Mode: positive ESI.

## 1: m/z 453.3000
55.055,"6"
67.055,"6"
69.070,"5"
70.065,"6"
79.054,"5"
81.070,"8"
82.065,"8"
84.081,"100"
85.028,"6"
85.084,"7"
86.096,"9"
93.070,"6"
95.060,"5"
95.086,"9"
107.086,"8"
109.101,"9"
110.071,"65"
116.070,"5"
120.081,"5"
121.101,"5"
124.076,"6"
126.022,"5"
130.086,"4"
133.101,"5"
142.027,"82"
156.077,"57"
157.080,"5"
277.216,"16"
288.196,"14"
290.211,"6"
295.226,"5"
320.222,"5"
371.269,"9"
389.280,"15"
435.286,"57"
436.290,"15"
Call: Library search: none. No formula scored well. Fragments with one fitting formula: 116.070 C5H10NO2+, 109.101 C8H13+, 107.086 C8H11+, 95.086 C7H11+, 95.060 C5H7N2+, 93.070 C7H9+, 86.096 C5H12N+, 85.028 C4H5O2+, 84.081 C5H10N+, 82.065 C5H8N+, 81.070 C6H9+, 70.065 C4H8N+, 69.070 C5H9+, 67.055 C5H7+, 55.055 C4H7+. Possible markers: 84.081 (lysine or pipecolate immonium). Observed at 192 s.

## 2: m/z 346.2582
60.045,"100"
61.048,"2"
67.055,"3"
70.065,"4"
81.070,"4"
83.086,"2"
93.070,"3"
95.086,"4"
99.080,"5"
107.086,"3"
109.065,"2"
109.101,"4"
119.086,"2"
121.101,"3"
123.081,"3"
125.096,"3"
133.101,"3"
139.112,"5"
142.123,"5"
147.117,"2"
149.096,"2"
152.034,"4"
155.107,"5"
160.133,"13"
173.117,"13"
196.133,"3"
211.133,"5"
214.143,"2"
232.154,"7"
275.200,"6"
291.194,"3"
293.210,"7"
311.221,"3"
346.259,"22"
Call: Ion formula probably C18H36NO5+. A better scan would help confirm this. Observed at 192 s.
Peaks:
- 81.070: C6H9+
- 95.086: C7H11+
- 99.080: C6H11O+
- 139.112: C9H15O+
- 155.107: C9H15O2+
- 160.133: C8H18NO2+
- 173.117: C9H17O3+
- 232.154: C11H22NO4+
- 275.200: C18H27O2+ (H9NO3 lost)
- 293.210: C18H29O3+ (2 H2O + NH3 lost)
- 346.259: C18H36NO5+ (precursor)

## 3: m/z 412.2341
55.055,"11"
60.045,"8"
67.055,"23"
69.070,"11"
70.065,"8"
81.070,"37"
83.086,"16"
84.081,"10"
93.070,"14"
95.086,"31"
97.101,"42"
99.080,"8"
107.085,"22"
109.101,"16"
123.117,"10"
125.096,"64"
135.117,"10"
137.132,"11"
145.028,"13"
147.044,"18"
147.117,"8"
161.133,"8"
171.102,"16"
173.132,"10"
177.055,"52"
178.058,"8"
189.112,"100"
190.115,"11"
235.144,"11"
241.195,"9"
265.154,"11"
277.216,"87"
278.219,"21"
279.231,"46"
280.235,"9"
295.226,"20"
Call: Ion formula probably C18H38NO7S+. A better scan would help confirm this. Observed at 193 s.
Peaks:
- 55.055: C4H7+
- 67.055: C5H7+
- 69.070: C5H9+
- 81.070: C6H9+
- 83.086: C6H11+
- 93.070: C7H9+
- 95.086: C7H11+
- 97.101: C7H13+
- 99.080: C6H11O+
- 107.085: C8H11+
- 109.101: C8H13+
- 123.117: C9H15+
- 125.096: C8H13O+
- 135.117: C10H15+
- 137.132: C10H17+
- 145.028: C9H5O2+
- 147.044: C9H7O2+
- 147.117: C11H15+
- 161.133: C12H17+
- 171.102: C9H15O3+
- 173.132: C13H17+
- 177.055: C10H9O3+
- 189.112: C9H17O4+

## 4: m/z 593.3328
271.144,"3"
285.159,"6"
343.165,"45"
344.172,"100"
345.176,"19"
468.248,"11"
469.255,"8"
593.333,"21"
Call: Likely formula C33H44N4O6 ([M+H]+, ion C33H45N4O6+). Class: Tetrapyrroles and derivatives. Observed at 193 s.
Peaks:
- 285.159: C17H21N2O2+
- 343.165: C19H23N2O4+
- 468.248: C26H34N3O5+
- 469.255: C28H37O6+
- 593.333: C33H45N4O6+ (precursor)
Candidates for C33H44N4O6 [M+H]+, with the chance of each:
- CCC1=C(C)C(Cc2[nH]c(C=C3N=C(CC4NC(=O)C(C)C4CC)C(C)=C3CCC(=O)O)c(CCC(=O)O)c2C)NC1=O (in silico), p=0.16
- something else, p=0.84

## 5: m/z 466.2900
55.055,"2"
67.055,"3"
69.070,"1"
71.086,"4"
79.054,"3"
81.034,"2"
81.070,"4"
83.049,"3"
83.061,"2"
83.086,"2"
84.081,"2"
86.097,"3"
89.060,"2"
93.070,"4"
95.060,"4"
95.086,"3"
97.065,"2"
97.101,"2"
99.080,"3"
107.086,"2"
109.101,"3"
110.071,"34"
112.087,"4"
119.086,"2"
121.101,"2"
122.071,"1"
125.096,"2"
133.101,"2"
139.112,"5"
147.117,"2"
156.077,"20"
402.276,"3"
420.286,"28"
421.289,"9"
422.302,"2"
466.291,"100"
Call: Ion formula probably C24H40N3O6+. Observed at 194 s.
Peaks:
- 55.055: C4H7+
- 67.055: C5H7+
- 69.070: C5H9+
- 71.086: C5H11+
- 79.054: C6H7+
- 81.034: C5H5O+
- 81.070: C6H9+
- 83.049: C5H7O+
- 83.061: C4H7N2+
- 83.086: C6H11+
- 84.081: C5H10N+
- 86.097: C5H12N+
- 93.070: C7H9+
- 95.060: C5H7N2+
- 95.086: C7H11+
- 97.065: C6H9O+
- 97.101: C7H13+
- 99.080: C6H11O+
- 107.086: C8H11+
- 109.101: C8H13+
- 110.071: C5H8N3+
- 112.087: C5H10N3+
- 119.086: C9H11+
- 122.071: C6H8N3+
- 125.096: C8H13O+
- 133.101: C10H13+
- 139.112: C9H15O+
- 147.117: C11H15+
- 156.077: C6H10N3O2+
- 402.276: C23H36N3O3+ (CH2O2 + H2O lost)
- 420.286: C23H38N3O4+ (CH2O2 lost)
- 422.302: C23H40N3O4+ (CO2 lost)
- 466.291: C24H40N3O6+ (precursor)

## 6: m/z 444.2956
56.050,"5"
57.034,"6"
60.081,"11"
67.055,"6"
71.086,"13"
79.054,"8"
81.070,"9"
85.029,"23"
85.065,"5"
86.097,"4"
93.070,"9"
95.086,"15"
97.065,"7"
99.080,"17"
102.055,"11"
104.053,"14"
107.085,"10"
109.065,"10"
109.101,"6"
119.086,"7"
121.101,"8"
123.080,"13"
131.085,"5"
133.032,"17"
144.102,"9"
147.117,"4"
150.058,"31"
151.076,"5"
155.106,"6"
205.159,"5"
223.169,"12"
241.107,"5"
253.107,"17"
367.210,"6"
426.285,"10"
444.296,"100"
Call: Likely formula C23H41NO7 ([M+H]+, ion C23H42NO7+). A better scan would help confirm this. Observed at 196 s.
Peaks:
- 56.050: C3H6N+
- 57.034: C3H5O+
- 60.081: C3H10N+
- 67.055: C5H7+
- 71.086: C5H11+
- 79.054: C6H7+
- 81.070: C6H9+
- 85.029: C4H5O2+
- 85.065: C5H9O+
- 86.097: C5H12N+
- 93.070: C7H9+
- 95.086: C7H11+
- 97.065: C6H9O+
- 99.080: C6H11O+
- 102.055: C4H8NO2+
- 107.085: C8H11+
- 109.065: C7H9O+
- 109.101: C8H13+
- 119.086: C9H11+
- 123.080: C8H11O+
- 131.085: C10H11+
- 144.102: C7H14NO2+
- 147.117: C11H15+
- 151.076: C9H11O2+
- 155.106: C9H15O2+
- 205.159: C14H21O+
- 223.169: C14H23O2+
- 241.107: C12H17O5+
- 367.210: C20H31O6+ (C3H11NO lost)
- 426.285: C23H40NO6+ (H2O lost)
- 444.296: C23H42NO7+ (precursor)

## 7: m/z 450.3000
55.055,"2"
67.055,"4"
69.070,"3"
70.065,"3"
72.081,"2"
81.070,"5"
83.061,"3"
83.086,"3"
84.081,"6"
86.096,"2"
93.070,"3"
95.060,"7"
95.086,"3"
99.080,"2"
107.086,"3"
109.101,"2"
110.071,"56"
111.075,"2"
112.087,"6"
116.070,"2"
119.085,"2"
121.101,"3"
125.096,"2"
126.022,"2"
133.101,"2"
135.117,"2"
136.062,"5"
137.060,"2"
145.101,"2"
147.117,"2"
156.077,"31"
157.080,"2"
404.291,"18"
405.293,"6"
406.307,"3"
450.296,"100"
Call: Ion formula probably C24H40N3O5+. Class: Carboxylic acids and derivatives. A better scan would help confirm this. Observed at 196 s.
Peaks:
- 67.055: C5H7+
- 69.070: C5H9+
- 70.065: C4H8N+
- 81.070: C6H9+
- 83.061: C4H7N2+
- 83.086: C6H11+
- 84.081: C5H10N+
- 93.070: C7H9+
- 95.060: C5H7N2+
- 95.086: C7H11+
- 107.086: C8H11+
- 110.071: C5H8N3+
- 112.087: C5H10N3+
- 119.085: C9H11+
- 136.062: C4H10NO4+
- 156.077: C6H10N3O2+
- 404.291: C23H38N3O3+ (CH2O2 lost)
- 406.307: C23H40N3O3+ (CO2 lost)
- 450.296: C24H40N3O5+ (precursor)

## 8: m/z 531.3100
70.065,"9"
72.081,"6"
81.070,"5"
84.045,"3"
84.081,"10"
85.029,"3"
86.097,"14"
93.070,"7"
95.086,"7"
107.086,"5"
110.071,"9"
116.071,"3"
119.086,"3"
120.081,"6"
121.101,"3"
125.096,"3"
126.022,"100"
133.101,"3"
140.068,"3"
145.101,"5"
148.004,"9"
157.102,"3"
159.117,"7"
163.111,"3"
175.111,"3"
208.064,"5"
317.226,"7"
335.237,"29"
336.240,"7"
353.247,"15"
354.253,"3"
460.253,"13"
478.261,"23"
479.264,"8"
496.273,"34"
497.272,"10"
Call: Ion formula probably C26H47N2O7S+. Class: Steroids and steroid derivatives. Observed at 196 s.
Peaks:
- 70.065: C4H8N+
- 72.081: C4H10N+
- 81.070: C6H9+
- 84.081: C5H10N+
- 86.097: C5H12N+
- 93.070: C7H9+
- 95.086: C7H11+
- 107.086: C8H11+
- 120.081: C8H10N+
- 126.022: C2H8NO3S+
- 145.101: C11H13+
- 159.117: C12H15+
- 208.064: C7H14NO4S+
- 460.253: C26H38NO4S+ (H9NO3 lost)
- 478.261: C26H40NO5S+ (2 H2O + NH3 lost)
- 496.273: C26H42NO6S+ (H2O + NH3 lost)
- 497.272: C25H41N2O6S+ (CH6O lost)
Candidates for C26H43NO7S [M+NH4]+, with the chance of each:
- CC(CCC(=O)NCCS(=O)(=O)O)C1CCC2C3C(=O)C(O)C4CC(O)CCC4(C)C3CCC12C (in silico), p=0.14
- something else, p=0.86

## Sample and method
Sample origin: Mus musculus
MS platform: Q Exactive
Preparation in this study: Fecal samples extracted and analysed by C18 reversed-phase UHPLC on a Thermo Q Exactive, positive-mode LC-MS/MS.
Treatment: sleep disruption
Strain: C57BL/6N
Medium: regular chow diet
Method: C18 RP UHPLC, Q Exactive, positive mode
Time: before sleep disruption
Material: feces
Latitude and longitude as deposited: 42.06 N, 87.67 W
Study: ONR MouseStudy
Repository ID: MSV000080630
